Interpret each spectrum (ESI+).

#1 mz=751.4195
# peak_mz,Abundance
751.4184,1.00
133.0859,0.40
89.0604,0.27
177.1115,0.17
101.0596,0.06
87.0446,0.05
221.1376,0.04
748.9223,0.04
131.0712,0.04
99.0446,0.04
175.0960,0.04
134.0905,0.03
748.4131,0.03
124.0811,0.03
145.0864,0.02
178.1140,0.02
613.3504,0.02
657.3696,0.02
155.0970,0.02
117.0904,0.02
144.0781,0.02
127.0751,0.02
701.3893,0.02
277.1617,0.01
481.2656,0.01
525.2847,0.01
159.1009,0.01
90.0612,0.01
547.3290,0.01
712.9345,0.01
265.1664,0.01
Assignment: Low-mass fragments fit 133.0859 C6H13O3+, 101.0596 C5H9O2+. Commonly read as 133.0859 (polyethylene glycol unit), though other structures fit. Retention time: 259 s.

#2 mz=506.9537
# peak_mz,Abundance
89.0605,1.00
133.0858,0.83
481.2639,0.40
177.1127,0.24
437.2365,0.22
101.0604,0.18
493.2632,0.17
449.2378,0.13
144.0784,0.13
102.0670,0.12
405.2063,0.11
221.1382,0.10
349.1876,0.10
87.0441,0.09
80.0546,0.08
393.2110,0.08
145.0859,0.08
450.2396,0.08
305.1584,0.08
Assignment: Low-mass fragments fit 145.0859 C7H13O3+, 133.0858 C6H13O3+, 87.0441 C4H7O2+. Commonly read as 133.0858 (polyethylene glycol unit), though other structures fit. Retention time: 259 s.

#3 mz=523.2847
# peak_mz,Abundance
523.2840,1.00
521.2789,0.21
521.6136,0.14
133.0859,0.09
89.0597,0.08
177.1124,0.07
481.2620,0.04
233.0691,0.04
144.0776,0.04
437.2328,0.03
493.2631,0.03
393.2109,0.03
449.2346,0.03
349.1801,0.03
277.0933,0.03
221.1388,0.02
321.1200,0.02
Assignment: Low-mass fragments fit 133.0859 C6H13O3+, 89.0597 C4H9O2+. Commonly read as 133.0859 (polyethylene glycol unit), 89.0597 (polyethylene glycol unit), though other structures fit. Retention time: 260 s.

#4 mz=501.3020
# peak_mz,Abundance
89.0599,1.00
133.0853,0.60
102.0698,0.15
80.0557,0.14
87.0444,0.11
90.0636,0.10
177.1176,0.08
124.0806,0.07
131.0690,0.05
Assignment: Low-mass fragments fit 89.0599 C4H9O2+, 87.0444 C4H7O2+. Commonly read as 89.0599 (polyethylene glycol unit), though other structures fit. Retention time: 260 s.

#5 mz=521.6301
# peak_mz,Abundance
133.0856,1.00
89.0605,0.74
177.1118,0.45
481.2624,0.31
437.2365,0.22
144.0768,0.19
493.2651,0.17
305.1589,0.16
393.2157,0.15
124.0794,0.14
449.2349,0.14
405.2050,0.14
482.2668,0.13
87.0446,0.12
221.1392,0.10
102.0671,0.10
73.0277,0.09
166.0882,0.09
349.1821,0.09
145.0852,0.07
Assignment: Low-mass fragments fit 144.0768 C5H10N3O2+, 133.0856 C6H13O3+. Commonly read as 133.0856 (polyethylene glycol unit), though other structures fit. Retention time: 260 s.

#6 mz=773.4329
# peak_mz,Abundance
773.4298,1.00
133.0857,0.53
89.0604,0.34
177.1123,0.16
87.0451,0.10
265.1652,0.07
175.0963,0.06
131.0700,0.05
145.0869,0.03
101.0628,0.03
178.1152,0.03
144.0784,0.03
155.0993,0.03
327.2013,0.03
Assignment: Low-mass fragments fit 133.0857 C6H13O3+, 131.0700 C6H11O3+. Commonly read as 133.0857 (polyethylene glycol unit), though other structures fit. Retention time: 261 s.

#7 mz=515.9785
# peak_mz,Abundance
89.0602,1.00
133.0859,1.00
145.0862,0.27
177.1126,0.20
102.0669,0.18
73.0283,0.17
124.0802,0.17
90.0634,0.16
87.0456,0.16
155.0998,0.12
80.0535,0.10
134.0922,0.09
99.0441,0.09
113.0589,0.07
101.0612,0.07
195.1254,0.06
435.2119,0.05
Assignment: Low-mass fragments fit 145.0862 C7H13O3+, 133.0859 C6H13O3+, 99.0441 C5H7O2+, 73.0283 C3H5O2+. Commonly read as 133.0859 (polyethylene glycol unit), though other structures fit. Retention time: 261 s.

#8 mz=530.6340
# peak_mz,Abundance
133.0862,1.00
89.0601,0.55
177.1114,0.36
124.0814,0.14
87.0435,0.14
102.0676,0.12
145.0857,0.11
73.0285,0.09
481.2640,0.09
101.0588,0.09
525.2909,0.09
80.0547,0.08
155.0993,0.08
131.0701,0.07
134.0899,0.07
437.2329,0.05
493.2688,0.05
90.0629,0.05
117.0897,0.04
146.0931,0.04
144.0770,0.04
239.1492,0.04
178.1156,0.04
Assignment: Low-mass fragments fit 145.0857 C7H13O3+, 133.0862 C6H13O3+, 131.0701 C6H11O3+, 89.0601 C4H9O2+, 87.0435 C4H7O2+, 73.0285 C3H5O2+. Commonly read as 133.0862 (polyethylene glycol unit), 89.0601 (polyethylene glycol unit), though other structures fit. Retention time: 262 s.

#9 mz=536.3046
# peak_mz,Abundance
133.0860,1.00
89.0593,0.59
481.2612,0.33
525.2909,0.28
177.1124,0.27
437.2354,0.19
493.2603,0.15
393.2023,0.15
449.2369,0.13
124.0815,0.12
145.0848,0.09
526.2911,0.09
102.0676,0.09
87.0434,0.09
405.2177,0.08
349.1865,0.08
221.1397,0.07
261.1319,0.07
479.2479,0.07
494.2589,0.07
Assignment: Ion formula probably C23H47NNaO11+. Another ion of the same compound would help confirm this. Confidence 0.88. Retention time: 262 s.
Assigned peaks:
- 87.0434 C4H7O2+
- 89.0593 C4H9O2+
- 133.0860 C6H13O3+
- 145.0848 C7H13O3+
- 177.1124 C8H17O4+
- 349.1865 C16H29O8+
- 437.2354 C18H38NaO10+
- 481.2612 C20H42NaO11+
- 493.2603 C21H42NaO11+

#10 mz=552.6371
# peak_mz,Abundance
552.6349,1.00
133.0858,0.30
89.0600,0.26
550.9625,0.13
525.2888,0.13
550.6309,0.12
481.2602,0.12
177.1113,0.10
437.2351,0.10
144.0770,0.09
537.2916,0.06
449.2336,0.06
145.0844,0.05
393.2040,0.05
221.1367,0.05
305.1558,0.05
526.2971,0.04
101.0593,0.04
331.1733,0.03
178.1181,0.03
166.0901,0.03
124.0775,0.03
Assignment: Low-mass fragments fit 133.0858 C6H13O3+, 101.0593 C5H9O2+, 89.0600 C4H9O2+. Commonly read as 133.0858 (polyethylene glycol unit), 89.0600 (polyethylene glycol unit), though other structures fit. Retention time: 263 s.

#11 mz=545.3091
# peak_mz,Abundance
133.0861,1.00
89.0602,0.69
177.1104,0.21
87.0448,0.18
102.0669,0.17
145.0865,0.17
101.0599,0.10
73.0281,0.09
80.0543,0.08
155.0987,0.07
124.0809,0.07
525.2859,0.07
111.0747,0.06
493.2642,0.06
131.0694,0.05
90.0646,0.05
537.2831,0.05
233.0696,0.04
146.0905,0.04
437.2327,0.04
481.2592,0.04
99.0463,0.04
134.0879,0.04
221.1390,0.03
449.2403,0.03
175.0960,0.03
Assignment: Low-mass fragments fit 133.0861 C6H13O3+, 101.0599 C5H9O2+, 73.0281 C3H5O2+. Commonly read as 133.0861 (polyethylene glycol unit), though other structures fit. Retention time: 263 s.

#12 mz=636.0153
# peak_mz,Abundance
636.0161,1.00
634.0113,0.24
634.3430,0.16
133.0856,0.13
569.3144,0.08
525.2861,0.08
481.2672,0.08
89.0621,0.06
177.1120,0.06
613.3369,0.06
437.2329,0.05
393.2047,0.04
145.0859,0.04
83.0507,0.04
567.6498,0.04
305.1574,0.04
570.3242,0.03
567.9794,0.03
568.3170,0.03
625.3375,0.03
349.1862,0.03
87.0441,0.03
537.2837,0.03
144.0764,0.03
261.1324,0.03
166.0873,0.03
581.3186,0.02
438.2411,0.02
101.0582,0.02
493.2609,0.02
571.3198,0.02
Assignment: Low-mass fragments fit 145.0859 C7H13O3+, 144.0764 C5H10N3O2+, 133.0856 C6H13O3+, 87.0441 C4H7O2+. Commonly read as 133.0856 (polyethylene glycol unit), though other structures fit. Retention time: 264 s.

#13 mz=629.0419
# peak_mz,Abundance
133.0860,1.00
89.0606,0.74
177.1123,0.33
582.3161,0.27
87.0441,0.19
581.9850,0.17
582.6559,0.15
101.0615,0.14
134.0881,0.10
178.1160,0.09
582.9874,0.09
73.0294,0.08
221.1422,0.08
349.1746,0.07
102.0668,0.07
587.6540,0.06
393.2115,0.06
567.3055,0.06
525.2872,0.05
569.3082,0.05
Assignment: Low-mass fragments fit 133.0860 C6H13O3+, 87.0441 C4H7O2+. Commonly read as 133.0860 (polyethylene glycol unit), though other structures fit. Retention time: 265 s.

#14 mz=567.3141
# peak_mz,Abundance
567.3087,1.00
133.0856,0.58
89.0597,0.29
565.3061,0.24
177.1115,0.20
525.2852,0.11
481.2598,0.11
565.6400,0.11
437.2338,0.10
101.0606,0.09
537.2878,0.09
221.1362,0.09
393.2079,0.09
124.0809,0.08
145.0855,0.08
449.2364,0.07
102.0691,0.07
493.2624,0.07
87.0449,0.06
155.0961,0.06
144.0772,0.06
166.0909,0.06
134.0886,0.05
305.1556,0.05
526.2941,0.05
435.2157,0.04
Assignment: Low-mass fragments fit 145.0855 C7H13O3+, 133.0856 C6H13O3+, 89.0597 C4H9O2+. Commonly read as 133.0856 (polyethylene glycol unit), 89.0597 (polyethylene glycol unit), though other structures fit. Retention time: 265 s.

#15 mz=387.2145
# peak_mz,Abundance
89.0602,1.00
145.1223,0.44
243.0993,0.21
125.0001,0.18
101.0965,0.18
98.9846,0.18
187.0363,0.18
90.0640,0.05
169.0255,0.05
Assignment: [M+H]+ of C16H35O8P, probably bis[2-(2-butoxyethoxy)ethyl] hydrogen phosphate, CCCCOCCOCCOP(=O)(O)OCCOCCOCCCC. Class: Organic phosphoric acids and derivatives. Confidence 0.70. Retention time: 268 s.
Assigned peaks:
- 89.0602 C4H9O2+
- 98.9846 H4O4P+
- 101.0965 C6H13O+
- 125.0001 C2H6O4P+
- 145.1223 C8H17O2+
- 169.0255 C4H10O5P+
- 187.0363 C4H12O6P+
- 243.0993 C8H20O6P+
Ranked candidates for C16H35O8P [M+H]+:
- bis[2-(2-butoxyethoxy)ethyl] hydrogen phosphate, CCCCOCCOCCOP(=O)(O)OCCOCCOCCCC: 0.70
- not listed: 0.30

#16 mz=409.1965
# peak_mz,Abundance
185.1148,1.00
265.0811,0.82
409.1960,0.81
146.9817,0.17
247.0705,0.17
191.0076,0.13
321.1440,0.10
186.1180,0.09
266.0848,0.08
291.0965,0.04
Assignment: Tentatively bis[2-(2-butoxyethoxy)ethyl] hydrogen phosphate, CCCCOCCOCCOP(=O)(O)OCCOCCOCCCC (C16H35O8P, [M+Na]+). Class: Organic phosphoric acids and derivatives. Confidence 0.69. Retention time: 268 s.
Assigned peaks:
- 146.9817 C2H5NaO4P+
- 185.1148 C8H18NaO3+
- 191.0076 C4H9NaO5P+
- 247.0705 C8H17NaO5P+
- 265.0811 C8H19NaO6P+
- 321.1440 C12H27NaO6P+
- 409.1960 precursor
Ranked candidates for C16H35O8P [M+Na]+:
- bis[2-(2-butoxyethoxy)ethyl] hydrogen phosphate, CCCCOCCOCCOP(=O)(O)OCCOCCOCCCC: 0.69
- not listed: 0.31

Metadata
Source given for the study: Marine Sediment
Acquired on: impact
Study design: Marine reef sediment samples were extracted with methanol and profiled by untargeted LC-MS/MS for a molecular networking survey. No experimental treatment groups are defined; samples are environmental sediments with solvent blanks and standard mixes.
This injection: extract: 50% methanol; method: C18 RP-UHPLC, positive mode, Bruker maXis Impact; material: marine reef sediment
Data set: SEED Sediment Samples Dec 2018
Accession: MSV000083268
